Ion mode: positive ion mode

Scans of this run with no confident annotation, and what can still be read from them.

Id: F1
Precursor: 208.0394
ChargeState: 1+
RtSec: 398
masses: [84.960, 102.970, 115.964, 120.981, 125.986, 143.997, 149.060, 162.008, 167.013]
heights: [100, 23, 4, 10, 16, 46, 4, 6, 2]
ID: Reads as calcium adduct ion (CaC7H10N3O2+).

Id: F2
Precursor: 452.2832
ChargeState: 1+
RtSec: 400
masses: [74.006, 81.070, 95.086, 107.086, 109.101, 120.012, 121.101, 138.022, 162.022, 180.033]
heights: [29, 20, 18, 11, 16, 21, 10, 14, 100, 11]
ann: ["C2H4NS+", "C6H9+", "C7H11+", "C8H11+", "C8H13+", "C3H6NO2S+", "C9H13+", "C3H8NO3S+", "C5H8NO3S+", "C5H10NO4S+"]
ID: [M+H]+ of C25H41NO4S; best candidate, uncertain: CC(=O)NC(CS(=O)CC=C(C)CCC=C(C)CCC=C(C)CCC=C(C)C)C(=O)O.
Structure candidates for C25H41NO4S [M+H]+, most likely first: CC(=O)NC(CS(=O)CC=C(C)CCC=C(C)CCC=C(C)CCC=C(C)C)C(=O)O, p=0.53; other, p=0.47

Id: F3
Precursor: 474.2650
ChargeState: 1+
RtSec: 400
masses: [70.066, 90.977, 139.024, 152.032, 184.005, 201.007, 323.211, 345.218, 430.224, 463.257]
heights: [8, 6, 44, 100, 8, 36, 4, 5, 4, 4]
ann: ["C4H8N+", null, null, "C5H7NNaO3+", "C5H7NNaO3S+", null, null, null, null, null]
ID: C25H41NNaO4S+; most likely C25H41NO4S as [M+Na]+. No structure assigned. Class: Prenol lipids.
Structure candidates for C25H41NO4S [M+Na]+, most likely first: CC(=O)NC(CS(=O)CC=C(C)CCC=C(C)CCC=C(C)CCC=C(C)C)C(=O)O, p=0.48; other, p=0.52

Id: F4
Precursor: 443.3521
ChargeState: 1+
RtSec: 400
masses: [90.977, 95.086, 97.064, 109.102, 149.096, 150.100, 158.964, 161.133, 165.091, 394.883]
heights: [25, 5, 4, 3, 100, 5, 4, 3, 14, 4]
ann: [null, "C7H11+", null, null, "C10H13O+", null, null, null, "C10H13O2+", null]
ID: Ion formula probably C29H47O3+.

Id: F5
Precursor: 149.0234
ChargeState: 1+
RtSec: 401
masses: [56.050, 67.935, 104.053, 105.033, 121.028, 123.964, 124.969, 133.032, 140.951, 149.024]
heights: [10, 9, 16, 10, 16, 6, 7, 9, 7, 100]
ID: Ion formula C8H5O3+; adduct and structure open. This scan alone may not settle the call.

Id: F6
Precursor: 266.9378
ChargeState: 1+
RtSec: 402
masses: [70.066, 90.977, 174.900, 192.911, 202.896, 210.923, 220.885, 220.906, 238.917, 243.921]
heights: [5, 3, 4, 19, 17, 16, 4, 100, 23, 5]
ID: Likely inorganic or metal-containing ion.

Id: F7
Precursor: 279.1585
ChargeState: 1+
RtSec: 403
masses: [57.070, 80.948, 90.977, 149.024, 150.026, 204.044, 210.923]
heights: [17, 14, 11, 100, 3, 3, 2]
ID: Low-mass fragments fit 57.070 C4H9+. Formula candidates: C16H23O4+, score 0.50.

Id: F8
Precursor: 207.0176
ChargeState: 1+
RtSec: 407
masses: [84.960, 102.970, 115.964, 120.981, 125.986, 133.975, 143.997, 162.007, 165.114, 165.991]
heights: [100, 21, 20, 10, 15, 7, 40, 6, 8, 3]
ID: Likely inorganic or metal-containing ion.

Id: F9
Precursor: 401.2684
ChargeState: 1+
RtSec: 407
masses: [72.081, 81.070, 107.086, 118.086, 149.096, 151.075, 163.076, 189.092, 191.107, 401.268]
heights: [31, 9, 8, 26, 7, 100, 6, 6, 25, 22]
ann: [null, "C6H9+", "C8H11+", null, "C10H13O+", "C9H11O2+", null, null, "C12H15O2+", "precursor"]
ID: C25H37O4+; most likely C25H36O4 as [M+H]+. No structure assigned. Class: Prenol lipids. This scan alone may not settle the call.
Structure candidates for C25H36O4 [M+H]+, most likely first: 11'-carboxy-gamma-tocotrienol, CC(=CCCC1(C)CCc2cc(O)c(C)c(C)c2O1)CCC=C(C)CCC(=O)O, p=0.45; other, p=0.55

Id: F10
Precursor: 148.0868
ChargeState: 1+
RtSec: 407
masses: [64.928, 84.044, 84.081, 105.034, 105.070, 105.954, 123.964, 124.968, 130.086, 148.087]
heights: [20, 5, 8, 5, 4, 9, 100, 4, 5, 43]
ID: Ion formula probably C8H10N3+. This scan alone may not settle the call. Much of the strong signal is not assigned to this ion.

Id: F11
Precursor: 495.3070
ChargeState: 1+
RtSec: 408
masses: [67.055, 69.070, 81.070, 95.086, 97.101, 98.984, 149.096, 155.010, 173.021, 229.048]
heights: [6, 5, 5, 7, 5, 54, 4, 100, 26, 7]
ann: ["C5H7+", "C5H9+", "C6H9+", "C7H11+", "C7H13+", "H4O4P+", "C10H13O+", "C3H8O5P+", "C3H10O6P+", "C6H14O7P+"]
ID: C24H48O8P+; most likely C24H47O8P as [M+H]+. No structure assigned. Class: Glycerophospholipids.

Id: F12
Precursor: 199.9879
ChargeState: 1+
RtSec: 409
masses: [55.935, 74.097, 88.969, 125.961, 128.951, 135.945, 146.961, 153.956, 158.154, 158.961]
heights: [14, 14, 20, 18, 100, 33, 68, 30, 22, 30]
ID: Likely inorganic or metal-containing ion.

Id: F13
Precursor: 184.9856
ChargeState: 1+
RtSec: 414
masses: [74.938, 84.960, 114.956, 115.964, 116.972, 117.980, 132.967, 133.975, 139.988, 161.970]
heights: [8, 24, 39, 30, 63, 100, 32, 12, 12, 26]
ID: Likely inorganic or metal-containing ion.

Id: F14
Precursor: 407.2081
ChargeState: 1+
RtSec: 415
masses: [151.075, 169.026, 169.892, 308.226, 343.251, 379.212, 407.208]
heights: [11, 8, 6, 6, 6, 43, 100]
ann: ["C9H11O2+", null, null, null, null, "C22H27N4O2+", "precursor"]
ID: Ion formula probably C23H27N4O3+. This scan alone may not settle the call.

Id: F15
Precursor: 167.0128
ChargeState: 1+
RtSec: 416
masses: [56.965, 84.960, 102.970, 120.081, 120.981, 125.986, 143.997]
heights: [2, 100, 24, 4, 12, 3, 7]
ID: Likely inorganic or metal-containing ion.

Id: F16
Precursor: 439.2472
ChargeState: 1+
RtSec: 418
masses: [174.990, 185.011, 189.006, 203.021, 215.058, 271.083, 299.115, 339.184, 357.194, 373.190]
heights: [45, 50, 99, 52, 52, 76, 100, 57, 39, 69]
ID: No annotation.

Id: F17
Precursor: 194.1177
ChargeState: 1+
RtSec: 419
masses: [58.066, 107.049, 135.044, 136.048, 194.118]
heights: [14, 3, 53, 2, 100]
ann: ["C3H8N+", "C7H7O+", "C8H7O2+", null, "precursor"]
ID: [M]+ of C11H16NO2; best candidate, uncertain: (4-carboxyphenyl)methyl-trimethylazanium, C[N+](C)(C)Cc1ccc(C(=O)O)cc1.
Structure candidates for C11H16NO2 [M]+, most likely first: (4-carboxyphenyl)methyl-trimethylazanium, C[N+](C)(C)Cc1ccc(C(=O)O)cc1, p=0.58; (3-carboxyphenyl)methyl-trimethylazanium, C[N+](C)(C)Cc1cccc(C(=O)O)c1, p=0.06; other, p=0.36

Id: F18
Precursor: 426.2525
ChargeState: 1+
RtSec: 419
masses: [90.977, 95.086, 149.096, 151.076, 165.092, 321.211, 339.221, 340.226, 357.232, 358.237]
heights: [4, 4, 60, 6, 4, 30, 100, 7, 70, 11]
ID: Low-mass fragments fit 151.076 C9H11O2+, 149.096 C10H13O+. Formula candidates: C19H42NO5P2+, score 0.08.

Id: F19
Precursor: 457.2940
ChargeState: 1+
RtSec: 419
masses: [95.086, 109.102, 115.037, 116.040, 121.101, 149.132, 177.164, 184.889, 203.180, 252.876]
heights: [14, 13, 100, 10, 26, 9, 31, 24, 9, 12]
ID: Ion formula probably C28H41O5+. This scan alone may not settle the call.

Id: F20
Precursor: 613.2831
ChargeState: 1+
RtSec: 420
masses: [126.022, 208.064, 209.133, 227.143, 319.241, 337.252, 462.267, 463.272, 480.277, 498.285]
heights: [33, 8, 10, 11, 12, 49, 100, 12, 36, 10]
ann: ["C2H8NO3S+", "C7H14NO4S+", null, "C16H19O+", null, null, null, null, null, null]
ID: Ion formula C26H49N2O10S2+; adduct and structure open. Class: Steroids and steroid derivatives.

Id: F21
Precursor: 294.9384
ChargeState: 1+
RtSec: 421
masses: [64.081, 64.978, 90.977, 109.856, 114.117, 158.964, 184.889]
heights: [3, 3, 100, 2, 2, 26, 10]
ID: Likely inorganic or metal-containing ion.

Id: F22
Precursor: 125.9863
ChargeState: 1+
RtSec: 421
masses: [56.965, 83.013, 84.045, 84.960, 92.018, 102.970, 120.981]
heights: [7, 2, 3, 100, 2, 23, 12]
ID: Reads as calcium adduct ion (CaC3H4NO2+).

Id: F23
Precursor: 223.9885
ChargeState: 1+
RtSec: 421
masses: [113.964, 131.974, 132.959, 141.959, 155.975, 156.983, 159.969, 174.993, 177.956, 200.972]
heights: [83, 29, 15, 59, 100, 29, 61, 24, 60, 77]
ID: Likely inorganic or metal-containing ion.

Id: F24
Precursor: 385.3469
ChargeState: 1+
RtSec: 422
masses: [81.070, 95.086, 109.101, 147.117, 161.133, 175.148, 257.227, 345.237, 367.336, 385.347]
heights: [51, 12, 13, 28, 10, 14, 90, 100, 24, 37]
ann: ["C6H9+", "C7H11+", "C8H13+", "C11H15+", "C12H17+", "C13H19+", "C19H29+", null, "C27H43+", "precursor"]
ID: Ion formula C27H45O+; adduct and structure open. Class: Steroids and steroid derivatives.

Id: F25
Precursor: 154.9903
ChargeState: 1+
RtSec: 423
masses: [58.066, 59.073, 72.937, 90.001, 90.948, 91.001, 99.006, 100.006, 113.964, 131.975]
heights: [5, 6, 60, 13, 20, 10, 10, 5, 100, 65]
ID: Likely inorganic or metal-containing ion.

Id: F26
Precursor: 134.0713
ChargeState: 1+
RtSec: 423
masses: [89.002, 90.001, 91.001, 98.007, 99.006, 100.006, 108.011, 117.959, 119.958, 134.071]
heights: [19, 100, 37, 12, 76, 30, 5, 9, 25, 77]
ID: Ion formula C7H8N3+; adduct and structure open. This scan alone may not settle the call. Much of the strong signal is not assigned to this ion.

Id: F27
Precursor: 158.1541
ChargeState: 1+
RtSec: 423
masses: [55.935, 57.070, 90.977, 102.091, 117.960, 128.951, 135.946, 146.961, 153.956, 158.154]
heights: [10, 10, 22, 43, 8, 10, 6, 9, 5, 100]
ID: C9H20NO+; most likely C9H19NO as [M+H]+. No structure assigned.

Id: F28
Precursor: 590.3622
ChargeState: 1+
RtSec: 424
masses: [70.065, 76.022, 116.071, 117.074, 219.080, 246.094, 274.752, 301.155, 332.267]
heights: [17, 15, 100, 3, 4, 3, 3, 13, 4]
ann: ["C4H8N+", "C2H6NS+", "C5H10NO2+", null, null, null, null, "C17H21N2O3+", null]
ID: C32H52N3O5S+; most likely C32H51N3O5S as [M+H]+. No structure assigned.
Structure candidates for C32H51N3O5S [M+H]+, most likely first: CCCCCC=CCC=CCC=CCC=CCCCCCC(=O)NCC(=O)NC(CS)C(=O)N1CCCC1C(=O)O (in silico), p=0.16; other, p=0.84

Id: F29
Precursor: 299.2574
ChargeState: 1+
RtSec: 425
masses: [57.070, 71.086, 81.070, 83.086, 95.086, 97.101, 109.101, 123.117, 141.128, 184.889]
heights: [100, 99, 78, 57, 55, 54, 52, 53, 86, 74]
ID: Low-mass fragments fit 141.128 C9H17O+, 123.117 C9H15+, 109.101 C8H13+, 97.101 C7H13+, 95.086 C7H11+, 83.086 C6H11+, 81.070 C6H9+, 71.086 C5H11+, 57.070 C4H9+.

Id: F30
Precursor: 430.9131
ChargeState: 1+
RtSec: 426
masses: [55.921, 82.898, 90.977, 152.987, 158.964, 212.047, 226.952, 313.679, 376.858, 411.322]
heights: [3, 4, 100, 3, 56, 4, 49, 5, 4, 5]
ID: Reads as salt cluster ion (C6H6O12Na7+).

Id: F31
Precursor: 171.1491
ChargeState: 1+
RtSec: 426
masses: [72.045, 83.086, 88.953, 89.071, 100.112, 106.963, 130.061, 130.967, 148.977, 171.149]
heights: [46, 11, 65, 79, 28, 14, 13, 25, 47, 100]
ann: ["C3H6NO+", "C6H11+", null, "C3H9N2O+", "C6H14N+", null, null, null, null, "precursor"]
ID: C9H19N2O+; most likely C9H18N2O as [M+H]+. No structure assigned.
Structure candidates for C9H18N2O [M+H]+, most likely first: 3-Cyclohexyl-1,1-dimethylurea, CN(C)C(=O)NC1CCCCC1, p=0.32; 1-Cyclohexyl-3-ethylurea, CCNC(=O)NC1CCCCC1, p=0.04; other, p=0.64

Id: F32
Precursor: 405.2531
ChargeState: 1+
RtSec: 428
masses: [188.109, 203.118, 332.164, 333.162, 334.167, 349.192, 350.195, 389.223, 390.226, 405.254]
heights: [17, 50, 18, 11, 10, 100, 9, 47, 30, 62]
ann: [null, "C12H15N2O+", "C22H22NO2+", null, null, "C22H25N2O2+", null, "C25H29N2O2+", null, "precursor"]
ID: Ion formula probably C26H33N2O2+.

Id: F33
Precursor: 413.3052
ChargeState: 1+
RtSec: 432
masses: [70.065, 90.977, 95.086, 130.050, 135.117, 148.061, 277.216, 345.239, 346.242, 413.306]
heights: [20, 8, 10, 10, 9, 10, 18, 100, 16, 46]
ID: Low-mass fragments fit 148.061 C5H10NO4+, 135.117 C10H15+, 130.050 C5H8NO3+, 95.086 C7H11+, 70.065 C4H8N+. Often a marker: 70.065 (proline immonium); isomers are possible.

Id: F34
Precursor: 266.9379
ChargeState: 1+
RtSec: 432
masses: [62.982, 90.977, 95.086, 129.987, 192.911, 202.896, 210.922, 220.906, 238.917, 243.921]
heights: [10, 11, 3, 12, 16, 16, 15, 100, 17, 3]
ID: Likely inorganic or metal-containing ion.
